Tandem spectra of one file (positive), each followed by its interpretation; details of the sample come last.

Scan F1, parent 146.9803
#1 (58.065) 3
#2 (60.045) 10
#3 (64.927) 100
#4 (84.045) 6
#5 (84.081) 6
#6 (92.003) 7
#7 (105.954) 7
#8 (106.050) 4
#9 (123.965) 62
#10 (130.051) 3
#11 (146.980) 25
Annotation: Reads as inorganic or metal-containing ion. Retention time: 1550 s. Energy setting: 53.

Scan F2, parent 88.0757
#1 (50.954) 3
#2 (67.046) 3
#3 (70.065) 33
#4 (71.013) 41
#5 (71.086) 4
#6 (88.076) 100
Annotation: Likely formula C4H9NO ([M+H]+, ion C4H10NO+). Retention time: 1547 s. Energy setting: 53.

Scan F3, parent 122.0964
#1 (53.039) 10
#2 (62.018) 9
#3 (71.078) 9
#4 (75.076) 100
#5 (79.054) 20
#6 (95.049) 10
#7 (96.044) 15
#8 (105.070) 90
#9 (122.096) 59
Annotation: Ion formula C8H12N+; adduct and structure open. The spectrum may be mixed. Retention time: 1544 s. Energy setting: 53.

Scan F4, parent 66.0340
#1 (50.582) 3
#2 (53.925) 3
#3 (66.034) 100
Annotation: Best ion formula, uncertain: C4H4N+. This ion alone may not settle the call. Retention time: 1547 s. Energy setting: 53.

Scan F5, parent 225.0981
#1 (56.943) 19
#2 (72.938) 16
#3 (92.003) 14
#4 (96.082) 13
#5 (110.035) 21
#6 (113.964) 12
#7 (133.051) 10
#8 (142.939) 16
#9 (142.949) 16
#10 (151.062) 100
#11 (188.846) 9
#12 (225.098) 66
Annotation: Likely formula C9H12N4O3 ([M+H]+, ion C9H13N4O3+). Retention time: 1548 s. Energy setting: 53.
Peak assignments: m/z 225.098 C9H13N4O3+ (precursor) | m/z 151.062 C6H7N4O+ | m/z 133.051 C6H5N4+ | m/z 110.035 C4H4N3O+ | m/z 96.082 C6H10N+
Ranked candidates for C9H12N4O3 [M+H]+: O=C1CN=CNc2c1ncn2COCCO, p=0.09 | COc1ncnc2c1ncn2CC(O)CO (in silico), p=0.07 | other, p=0.84

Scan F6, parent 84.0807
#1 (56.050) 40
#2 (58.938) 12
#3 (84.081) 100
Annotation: Likely formula C5H9N ([M+H]+, ion C5H10N+). The spectrum may be mixed. Retention time: 1541 s. Energy setting: 53.
Peak assignments: m/z 84.081 C5H10N+ (precursor) | m/z 56.050 C3H6N+
Ranked candidates for C5H9N [M+H]+: Pentanenitrile, CCCCC#N, p=0.06 | 2-Methylbutyronitrile, CCC(C)C#N, p=0.04 | other, p=0.90

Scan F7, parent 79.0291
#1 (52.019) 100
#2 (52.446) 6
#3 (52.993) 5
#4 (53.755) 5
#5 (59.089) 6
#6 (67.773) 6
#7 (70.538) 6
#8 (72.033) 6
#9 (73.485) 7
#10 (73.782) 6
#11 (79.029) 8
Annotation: Likely formula C4H2N2 ([M+H]+, ion C4H3N2+). Retention time: 1553 s. Energy setting: 53.
Peak assignments: m/z 79.029 C4H3N2+ (precursor) | m/z 52.019 C3H2N+
Ranked candidates for C4H2N2 [M+H]+: fumaronitrile, N#CC=CC#N, p=0.12 | other, p=0.88

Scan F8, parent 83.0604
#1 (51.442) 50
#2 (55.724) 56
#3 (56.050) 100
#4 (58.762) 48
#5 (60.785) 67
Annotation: Ion formula C4H7N2+; adduct and structure open. This scan alone may not settle the call. Some main peaks are unassigned, so the spectrum may be mixed. Retention time: 1544 s. Energy setting: 53.

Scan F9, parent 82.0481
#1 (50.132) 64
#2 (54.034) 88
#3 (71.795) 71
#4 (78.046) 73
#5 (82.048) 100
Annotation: Ion formula C4H5N2+; adduct and structure open. The selected precursor is its M+1 isotope peak. Retention time: 1547 s. Energy setting: 53.

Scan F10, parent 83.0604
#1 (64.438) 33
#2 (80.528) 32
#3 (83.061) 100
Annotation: Ion formula C4H7N2+; adduct and structure open. This scan alone may not settle the call. Retention time: 1540 s. Energy setting: 53.

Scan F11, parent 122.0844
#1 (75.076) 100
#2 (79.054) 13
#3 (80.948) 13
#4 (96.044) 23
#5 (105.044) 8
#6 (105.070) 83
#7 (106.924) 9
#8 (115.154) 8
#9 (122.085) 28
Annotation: By mass alone: 79.054 C6H7+. Formula: undetermined. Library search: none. The spectrum may be mixed. Retention time: 1544 s. Energy setting: 53.

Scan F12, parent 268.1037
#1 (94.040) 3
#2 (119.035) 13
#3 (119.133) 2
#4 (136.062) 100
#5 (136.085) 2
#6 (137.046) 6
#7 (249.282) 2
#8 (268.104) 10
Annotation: [M+H]+ of C10H13N5O4, probably Adenosine, Nc1ncnc2c1ncn2C1OC(CO)C(O)C1O. Class: Purine nucleosides. Retention time: 1544 s. Energy setting: 53.
Peak assignments: m/z 268.104 C10H14N5O4+ (precursor) | m/z 137.046 C5H5N4O+ | m/z 136.062 C5H6N5+ protonated adenine | m/z 119.035 C5H3N4+
Ranked candidates for C10H13N5O4 [M+H]+: Adenosine, Nc1ncnc2c1ncn2C1OC(CO)C(O)C1O, p=0.84 | other, p=0.16

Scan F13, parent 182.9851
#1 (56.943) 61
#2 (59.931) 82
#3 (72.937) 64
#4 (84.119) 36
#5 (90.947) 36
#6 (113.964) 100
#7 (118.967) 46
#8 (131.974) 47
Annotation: Reads as inorganic or metal-containing ion. Retention time: 1541 s. Energy setting: 53.

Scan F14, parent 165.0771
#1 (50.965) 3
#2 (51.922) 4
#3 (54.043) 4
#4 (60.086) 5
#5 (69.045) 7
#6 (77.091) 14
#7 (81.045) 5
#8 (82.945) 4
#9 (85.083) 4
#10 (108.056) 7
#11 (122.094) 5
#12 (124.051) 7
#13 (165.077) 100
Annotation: Ion formula C7H9N4O+; adduct and structure open. This scan alone may not settle the call. Retention time: 1541 s. Energy setting: 53.

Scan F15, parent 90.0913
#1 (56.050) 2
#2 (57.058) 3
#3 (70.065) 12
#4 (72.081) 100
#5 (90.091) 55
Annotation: [M+H]+ of C4H11NO, probably Dimethylethanolamine, CN(C)CCO. Class: Organonitrogen compounds. Retention time: 1543 s. Energy setting: 53.
Peak assignments: m/z 90.091 C4H12NO+ (precursor) | m/z 72.081 C4H10N+
Ranked candidates for C4H11NO [M+H]+: Dimethylethanolamine, CN(C)CCO, p=0.77 | other, p=0.23

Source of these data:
Mass spectrometer: Thermo Q Exactive Orbitrap
Preparation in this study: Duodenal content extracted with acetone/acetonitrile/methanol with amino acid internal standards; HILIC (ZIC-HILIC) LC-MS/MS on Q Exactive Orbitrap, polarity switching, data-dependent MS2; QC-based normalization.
Run type: pooled QC
Sample metadata: treatment group: Quality Control; sample source: Quality Control; material: Duodenum
Data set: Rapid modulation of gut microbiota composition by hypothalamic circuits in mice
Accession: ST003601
